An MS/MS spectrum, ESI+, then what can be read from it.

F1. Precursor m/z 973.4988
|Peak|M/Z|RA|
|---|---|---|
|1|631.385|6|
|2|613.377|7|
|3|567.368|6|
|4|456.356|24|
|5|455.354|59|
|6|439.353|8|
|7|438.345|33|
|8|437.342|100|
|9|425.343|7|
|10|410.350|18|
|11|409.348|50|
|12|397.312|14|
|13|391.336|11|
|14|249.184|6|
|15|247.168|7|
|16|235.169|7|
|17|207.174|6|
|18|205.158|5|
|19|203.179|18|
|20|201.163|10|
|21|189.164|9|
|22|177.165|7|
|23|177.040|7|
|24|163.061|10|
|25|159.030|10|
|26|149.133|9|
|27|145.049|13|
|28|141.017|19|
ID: [M+H]+ of C48H76O20; a weak lead is CC1(C)CCC2(C(=O)OC3OC(CO)C(O)C(O)C3O)CCC3(C)C(=CCC4C5(C)CCC(OC6OC(C(=O)O)C(O)C(O)C6OC6OC(CO)C(O)C(O)C6O)C(C)(CO)C5CCC43C)C2C1 or something close to it. Estimated probability 0.52. Eluted at 331 s.
Structure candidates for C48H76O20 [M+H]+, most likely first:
- CC1(C)CCC2(C(=O)OC3OC(CO)C(O)C(O)C3O)CCC3(C)C(=CCC4C5(C)CCC(OC6OC(C(=O)O)C(O)C(O)C6OC6OC(CO)C(O)C(O)C6O)C(C)(CO)C5CCC43C)C2C1 (0.18)
- CC1(C)CCC2(C(=O)OC3OC(CO)C(O)C(O)C3O)CCC3(C)C(=CCC4C5(C)CC(O)C(OC6OC(CO)C(O)C(OC7OC(C(=O)O)C(O)C(O)C7O)C6O)C(C)(C)C5CCC43C)C2C1 (0.04)
- other (0.78)
Fragment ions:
- 145.049 C6H9O4+
- 149.133 C11H17+
- 163.061 C6H11O5+
- 177.040 C6H9O6+
- 189.164 C14H21+
- 391.336 C29H43+
- 397.312 C27H41O2+
- 409.348 C29H45O+
- 425.343 C29H45O2+
- 437.342 C30H45O2+
- 455.354 C30H47O3+
- 567.368 C35H51O6+
- 613.377 C36H53O8+
- 631.385 C36H55O9+

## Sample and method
Source given for the study: food metagenome
Mass spectrometer: maXis
Material: food
Method: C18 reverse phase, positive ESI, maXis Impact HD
Extract: ethanol-water
Dataset: GFOP - Food - Plate1-26;28
Tags: Food, Global FoodOmics, GFOP, Beverage
Accession: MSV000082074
